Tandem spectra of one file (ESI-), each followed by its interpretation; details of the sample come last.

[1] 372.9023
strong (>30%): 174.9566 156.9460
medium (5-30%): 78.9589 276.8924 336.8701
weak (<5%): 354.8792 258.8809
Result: Likely inorganic or metal-containing ion. It comes off at 1125 s. CE 40.

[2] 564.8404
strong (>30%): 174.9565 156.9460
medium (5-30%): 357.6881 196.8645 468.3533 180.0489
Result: Likely inorganic or metal-containing ion. It comes off at 1117 s. CE 40.

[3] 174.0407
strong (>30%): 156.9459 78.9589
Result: Ion formula probably C6H8NO5-. Some main peaks are unassigned, so the spectrum may be mixed. It comes off at 1128 s. CE 40.

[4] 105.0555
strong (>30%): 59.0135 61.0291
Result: Assigned ions: 61.0291 C2H5O2-, 59.0135 C2H3O2-. [M-H]- of C4H10O3; a weak lead is Diethylene glycol, OCCOCCO or something close to it. Class: Organooxygen compounds. It comes off at 1120 s. CE 40.
Structure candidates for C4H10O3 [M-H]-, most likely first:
- Diethylene glycol, OCCOCCO: 0.45
- not listed: 0.55

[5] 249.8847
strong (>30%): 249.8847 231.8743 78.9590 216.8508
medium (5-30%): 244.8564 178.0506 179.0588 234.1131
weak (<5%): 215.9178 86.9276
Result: Likely inorganic or metal-containing ion. It comes off at 1118 s. CE 40.

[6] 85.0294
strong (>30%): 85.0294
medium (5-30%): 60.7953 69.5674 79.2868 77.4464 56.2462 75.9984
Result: The ion is C4H5O2-. This scan alone may not settle the call. It comes off at 1126 s. CE 40.

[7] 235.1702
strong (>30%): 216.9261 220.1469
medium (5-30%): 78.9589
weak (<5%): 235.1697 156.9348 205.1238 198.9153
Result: C15H23O2-; most likely C15H24O2 as [M-H]-. No structure assigned. Some main peaks are unassigned, so the spectrum may be mixed. The spectrum may be mixed. It comes off at 1118 s. CE 40.

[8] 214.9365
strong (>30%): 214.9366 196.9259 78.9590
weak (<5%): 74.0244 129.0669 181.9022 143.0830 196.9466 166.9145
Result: Likely inorganic or metal-containing ion. It comes off at 1127 s. CE 40.

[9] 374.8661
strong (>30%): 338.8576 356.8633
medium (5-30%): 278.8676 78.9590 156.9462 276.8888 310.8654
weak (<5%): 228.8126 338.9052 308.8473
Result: Likely inorganic or metal-containing ion. The spectrum may be mixed. It comes off at 1127 s. CE 40.

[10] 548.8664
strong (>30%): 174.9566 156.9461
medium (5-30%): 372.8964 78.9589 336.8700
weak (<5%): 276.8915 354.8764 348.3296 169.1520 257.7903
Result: Likely inorganic or metal-containing ion. It comes off at 1126 s. CE 40.

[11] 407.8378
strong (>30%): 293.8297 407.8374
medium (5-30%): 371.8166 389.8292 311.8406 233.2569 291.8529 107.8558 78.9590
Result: Likely inorganic or metal-containing ion. It comes off at 1123 s. CE 40.

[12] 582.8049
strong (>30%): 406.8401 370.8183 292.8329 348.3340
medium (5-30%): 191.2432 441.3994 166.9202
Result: Likely inorganic or metal-containing ion. It comes off at 1125 s. CE 40.

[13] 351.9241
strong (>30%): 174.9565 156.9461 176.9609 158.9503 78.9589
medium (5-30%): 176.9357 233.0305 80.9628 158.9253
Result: Likely inorganic or metal-containing ion. It comes off at 1122 s. CE 40.

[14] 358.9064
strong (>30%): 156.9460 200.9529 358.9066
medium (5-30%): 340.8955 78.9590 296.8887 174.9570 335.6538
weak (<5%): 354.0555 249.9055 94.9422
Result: Likely inorganic or metal-containing ion. It comes off at 1127 s. CE 40.

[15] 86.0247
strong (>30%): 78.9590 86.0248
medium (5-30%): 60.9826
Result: The ion is C3H4NO2-. Another ion of the same compound would help confirm this. It comes off at 1120 s. CE 40.

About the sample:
Mass spectrometer: Thermo Q Exactive HF-X Orbitrap
Run type: pooled QC
Method: data-dependent MS/MS, negative mode
Sample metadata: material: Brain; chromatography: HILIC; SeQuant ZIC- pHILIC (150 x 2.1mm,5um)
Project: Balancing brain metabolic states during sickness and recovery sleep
